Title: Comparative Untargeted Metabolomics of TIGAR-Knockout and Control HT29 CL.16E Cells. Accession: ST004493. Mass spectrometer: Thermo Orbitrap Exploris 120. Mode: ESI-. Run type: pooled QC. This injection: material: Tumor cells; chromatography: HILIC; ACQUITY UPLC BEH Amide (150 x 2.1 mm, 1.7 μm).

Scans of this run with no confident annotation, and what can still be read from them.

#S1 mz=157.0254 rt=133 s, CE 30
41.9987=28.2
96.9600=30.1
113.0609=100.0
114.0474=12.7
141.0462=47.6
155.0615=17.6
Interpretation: The ion is C5H5N2O4-. This scan alone may not settle the call. The spectrum may be mixed.

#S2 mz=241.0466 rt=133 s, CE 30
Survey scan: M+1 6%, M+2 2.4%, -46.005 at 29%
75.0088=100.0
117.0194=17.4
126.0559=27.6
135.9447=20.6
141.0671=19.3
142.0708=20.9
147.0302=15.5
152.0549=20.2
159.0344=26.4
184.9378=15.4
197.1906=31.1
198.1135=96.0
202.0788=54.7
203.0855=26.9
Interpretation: The ion is C9H9N2O6-. This scan alone may not settle the call. Some main peaks are unassigned, so the spectrum may be mixed.

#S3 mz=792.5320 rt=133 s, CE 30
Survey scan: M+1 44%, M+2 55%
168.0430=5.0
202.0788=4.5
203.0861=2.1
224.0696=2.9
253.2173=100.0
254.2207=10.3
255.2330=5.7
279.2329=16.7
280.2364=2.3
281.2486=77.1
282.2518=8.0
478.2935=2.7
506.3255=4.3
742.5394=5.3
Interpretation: Likely the lipid PC 34:2 (C42H80NO8P, [M+Cl]-).
Peaks:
- 253.2173 C16H29O2-
- 255.2330 C16H31O2-
- 279.2329 C18H31O2-
- 281.2486 C18H33O2-

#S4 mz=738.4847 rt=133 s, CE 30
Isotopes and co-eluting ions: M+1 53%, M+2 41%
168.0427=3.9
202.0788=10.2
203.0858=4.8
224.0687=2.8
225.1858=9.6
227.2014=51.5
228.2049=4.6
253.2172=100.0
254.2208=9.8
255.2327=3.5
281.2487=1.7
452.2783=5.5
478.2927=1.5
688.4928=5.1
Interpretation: Ion C38H74ClNO8P-, likely [M+Cl]- of C38H74NO8P; structure open.
Peaks:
- 225.1858 C14H25O2-
- 227.2014 C14H27O2-
- 253.2172 C16H29O2-

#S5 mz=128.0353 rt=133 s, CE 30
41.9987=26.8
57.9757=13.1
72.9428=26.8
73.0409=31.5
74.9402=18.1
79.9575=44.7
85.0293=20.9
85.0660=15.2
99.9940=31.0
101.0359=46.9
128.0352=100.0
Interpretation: Ion formula probably C5H6NO3-. The spectrum may be mixed.

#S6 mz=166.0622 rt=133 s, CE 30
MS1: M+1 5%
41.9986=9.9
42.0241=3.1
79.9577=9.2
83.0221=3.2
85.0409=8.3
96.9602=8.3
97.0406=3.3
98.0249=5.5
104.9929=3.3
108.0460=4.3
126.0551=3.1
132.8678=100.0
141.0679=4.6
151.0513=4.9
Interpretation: The ion is C7H8N3O2-. This scan alone may not settle the call. Some main peaks are unassigned, so the spectrum may be mixed.

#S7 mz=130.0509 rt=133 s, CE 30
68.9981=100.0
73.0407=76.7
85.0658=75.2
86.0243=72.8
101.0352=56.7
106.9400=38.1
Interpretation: The ion is C5H8NO3-.

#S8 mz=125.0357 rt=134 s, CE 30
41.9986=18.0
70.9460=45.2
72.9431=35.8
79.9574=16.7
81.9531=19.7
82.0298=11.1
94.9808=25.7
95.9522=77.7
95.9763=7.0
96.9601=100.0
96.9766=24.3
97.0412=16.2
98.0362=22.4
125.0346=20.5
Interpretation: Ion C5H5N2O2-, likely [M-H]- of C5H6N2O2; structure open. The spectrum may be mixed.

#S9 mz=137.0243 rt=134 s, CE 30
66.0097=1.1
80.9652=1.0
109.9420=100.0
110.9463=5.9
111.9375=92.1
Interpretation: Ion C7H5O3-, likely [M-H]- of C7H6O3; structure open. Some main peaks are unassigned, so the spectrum may be mixed.

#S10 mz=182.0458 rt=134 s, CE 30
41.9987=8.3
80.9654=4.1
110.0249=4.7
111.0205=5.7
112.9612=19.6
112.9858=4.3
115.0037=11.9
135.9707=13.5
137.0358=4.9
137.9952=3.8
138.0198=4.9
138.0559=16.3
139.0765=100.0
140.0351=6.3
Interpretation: Ion formula probably C8H8NO4-. Some main peaks are unassigned, so the spectrum may be mixed.

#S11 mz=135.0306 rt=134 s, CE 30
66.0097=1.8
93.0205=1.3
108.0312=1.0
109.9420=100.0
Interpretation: Ion formula probably C5H3N4O-. Some main peaks are unassigned, so the spectrum may be mixed. The spectrum may be mixed.

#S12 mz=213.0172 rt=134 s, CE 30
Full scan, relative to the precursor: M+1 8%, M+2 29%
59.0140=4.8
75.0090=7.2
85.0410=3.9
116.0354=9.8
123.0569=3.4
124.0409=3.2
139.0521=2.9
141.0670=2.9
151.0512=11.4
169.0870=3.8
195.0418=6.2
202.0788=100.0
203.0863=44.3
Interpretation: The ion is C6H10ClO6-. This ion alone may not settle the call. Some main peaks are unassigned, so the spectrum may be mixed.

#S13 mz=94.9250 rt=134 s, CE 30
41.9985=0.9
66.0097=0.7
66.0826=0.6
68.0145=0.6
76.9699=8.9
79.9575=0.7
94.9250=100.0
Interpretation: Reads as inorganic or metal-containing ion.

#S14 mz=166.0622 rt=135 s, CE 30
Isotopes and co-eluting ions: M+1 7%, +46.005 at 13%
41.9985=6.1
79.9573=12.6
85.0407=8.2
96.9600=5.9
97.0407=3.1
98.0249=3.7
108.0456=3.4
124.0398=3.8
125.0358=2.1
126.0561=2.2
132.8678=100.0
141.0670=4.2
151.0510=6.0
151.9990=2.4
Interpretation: The ion is C7H8N3O2-. This scan alone may not settle the call. Some main peaks are unassigned, so the spectrum may be mixed.

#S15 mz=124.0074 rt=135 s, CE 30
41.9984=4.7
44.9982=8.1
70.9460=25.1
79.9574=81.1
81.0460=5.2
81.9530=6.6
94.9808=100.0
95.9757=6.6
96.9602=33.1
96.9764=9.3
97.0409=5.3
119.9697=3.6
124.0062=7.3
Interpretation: [M-H]- of C2H7NO3S; best candidate, uncertain: Taurine, NCCS(=O)(=O)O.
Peaks:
- 41.9984 CNO- (CH6O2S lost)
- 44.9982 CHO2- (CH5NOS lost)
- 94.9808 CH3O3S- (CH3N lost)
- 124.0062 C2H6NO3S- precursor
Chance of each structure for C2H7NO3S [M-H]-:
- Taurine, NCCS(=O)(=O)O: 0.54
- something else: 0.46

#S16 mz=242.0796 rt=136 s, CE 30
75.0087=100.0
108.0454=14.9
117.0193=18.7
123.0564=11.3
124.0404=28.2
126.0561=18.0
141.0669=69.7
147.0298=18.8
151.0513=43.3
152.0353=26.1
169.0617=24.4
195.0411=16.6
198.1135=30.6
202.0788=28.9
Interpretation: Small ions: 169.0617 C7H9N2O3-, 147.0298 C5H7O5-, 141.0669 C6H9N2O2-, 126.0561 C6H8NO2-, 124.0404 C6H6NO2-, 123.0564 C6H7N2O-, 117.0193 C4H5O4-, 108.0454 C6H6NO-, 75.0087 C2H3O3-. No formula scored well. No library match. The spectrum may be mixed.

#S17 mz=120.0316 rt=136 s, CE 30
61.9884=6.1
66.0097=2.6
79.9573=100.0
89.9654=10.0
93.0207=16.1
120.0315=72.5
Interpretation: Ion formula probably C4H2N5-. The spectrum may be mixed.

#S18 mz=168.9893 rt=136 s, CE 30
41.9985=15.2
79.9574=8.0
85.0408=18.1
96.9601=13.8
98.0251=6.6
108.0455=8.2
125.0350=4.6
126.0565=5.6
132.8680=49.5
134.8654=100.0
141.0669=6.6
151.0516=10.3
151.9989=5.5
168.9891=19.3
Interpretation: No formula scored well. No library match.

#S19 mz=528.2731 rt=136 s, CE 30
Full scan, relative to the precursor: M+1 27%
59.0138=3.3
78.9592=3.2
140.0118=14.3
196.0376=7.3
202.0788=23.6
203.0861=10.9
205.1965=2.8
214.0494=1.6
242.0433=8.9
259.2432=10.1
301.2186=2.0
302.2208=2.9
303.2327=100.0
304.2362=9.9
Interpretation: Ion C26H43NO8P-, likely [M-H]- of C26H44NO8P; structure open.
Peaks:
- 140.0118 C2H7NO4P-
- 196.0376 C5H11NO5P-
- 242.0433 C6H13NO7P-
- 259.2432 C19H31-
- 303.2327 C20H31O2-
Chance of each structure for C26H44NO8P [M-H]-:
- CCCCCC=CCC=CCC=CCC=CCCCC(=O)OC(COC=O)COP(=O)(O)OCCN (in silico): 0.12
- CCCCCC=CCC=CCC=CCC=CCCCC(=O)OCC(COP(=O)(O)OCCN)OC=O (in silico): 0.06
- something else: 0.82

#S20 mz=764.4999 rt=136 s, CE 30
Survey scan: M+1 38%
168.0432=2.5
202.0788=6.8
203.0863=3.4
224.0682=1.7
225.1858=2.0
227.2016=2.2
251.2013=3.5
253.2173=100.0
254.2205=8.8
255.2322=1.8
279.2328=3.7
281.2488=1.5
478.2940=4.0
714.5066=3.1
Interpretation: A weak lead: PC 32:2, C40H76NO8P, [M+Cl]-.
Peaks:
- 253.2173 C16H29O2-

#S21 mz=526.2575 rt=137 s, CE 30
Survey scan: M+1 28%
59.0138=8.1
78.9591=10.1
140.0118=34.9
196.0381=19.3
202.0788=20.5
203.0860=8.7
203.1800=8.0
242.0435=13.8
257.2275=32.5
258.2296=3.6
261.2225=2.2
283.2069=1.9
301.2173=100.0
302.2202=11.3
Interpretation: Ion C26H41NO8P-, likely [M-H]- of C26H42NO8P; structure open.
Peaks:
- 59.0138 C2H3O2-
- 78.9591 O3P-
- 140.0118 C2H7NO4P-
- 196.0381 C5H11NO5P-
- 203.1800 C15H23-
- 242.0435 C6H13NO7P-
- 257.2275 C19H29-
- 301.2173 C20H29O2-
Chance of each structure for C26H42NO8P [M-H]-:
- CCC=CCC=CCC=CCC=CCC=CCCCC(=O)OC(COC=O)COP(=O)(O)OCCN (in silico): 0.09
- CCC=CCC=CCC=CCC=CCC=CCCCC(=O)OCC(COP(=O)(O)OCCN)OC=O (in silico): 0.07
- something else: 0.84

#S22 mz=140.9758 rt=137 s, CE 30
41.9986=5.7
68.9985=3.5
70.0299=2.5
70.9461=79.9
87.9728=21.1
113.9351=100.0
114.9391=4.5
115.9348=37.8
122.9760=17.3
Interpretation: Reads as inorganic or metal-containing ion.

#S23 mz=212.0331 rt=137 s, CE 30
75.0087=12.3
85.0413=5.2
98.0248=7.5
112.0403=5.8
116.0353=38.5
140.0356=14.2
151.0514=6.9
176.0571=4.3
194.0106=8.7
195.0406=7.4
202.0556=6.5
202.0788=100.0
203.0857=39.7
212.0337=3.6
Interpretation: Ion formula probably C6H11ClNO5-. Some main peaks are unassigned, so the spectrum may be mixed.

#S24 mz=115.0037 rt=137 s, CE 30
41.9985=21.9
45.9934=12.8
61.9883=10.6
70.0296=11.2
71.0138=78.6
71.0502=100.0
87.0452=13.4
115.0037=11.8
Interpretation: The ion is C4H3O4-.

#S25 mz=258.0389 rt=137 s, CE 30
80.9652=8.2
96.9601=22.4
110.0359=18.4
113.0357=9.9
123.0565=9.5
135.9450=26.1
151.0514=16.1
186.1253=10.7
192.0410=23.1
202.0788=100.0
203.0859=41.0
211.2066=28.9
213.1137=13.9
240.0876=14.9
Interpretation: Ion formula probably C7H13ClNO7-. This ion alone may not settle the call. Some main peaks are unassigned, so the spectrum may be mixed.

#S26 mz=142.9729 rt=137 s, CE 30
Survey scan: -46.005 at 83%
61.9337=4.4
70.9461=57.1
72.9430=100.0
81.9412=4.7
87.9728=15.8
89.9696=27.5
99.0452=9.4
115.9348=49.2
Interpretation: Reads as inorganic or metal-containing ion.

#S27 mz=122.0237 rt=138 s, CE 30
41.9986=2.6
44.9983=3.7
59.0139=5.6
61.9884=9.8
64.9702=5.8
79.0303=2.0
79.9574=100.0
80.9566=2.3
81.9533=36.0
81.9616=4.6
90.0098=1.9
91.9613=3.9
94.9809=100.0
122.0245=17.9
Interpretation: Reads as inorganic or metal-containing ion. The spectrum may be mixed.

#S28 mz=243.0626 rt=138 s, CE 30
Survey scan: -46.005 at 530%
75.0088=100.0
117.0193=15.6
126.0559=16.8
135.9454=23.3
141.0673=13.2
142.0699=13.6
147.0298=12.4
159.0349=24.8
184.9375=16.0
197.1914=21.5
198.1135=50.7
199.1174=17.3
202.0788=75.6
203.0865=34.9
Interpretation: Small ions: 147.0298 C5H7O5-, 141.0673 C6H9N2O2-, 126.0559 C6H8NO2-, 117.0193 C4H5O4-, 75.0088 C2H3O3-. No formula scored well. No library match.

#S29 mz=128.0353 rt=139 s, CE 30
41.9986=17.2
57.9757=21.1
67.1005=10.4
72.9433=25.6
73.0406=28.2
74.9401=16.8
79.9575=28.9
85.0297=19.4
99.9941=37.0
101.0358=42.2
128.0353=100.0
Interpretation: Ion formula probably C5H6NO3-. The spectrum may be mixed.
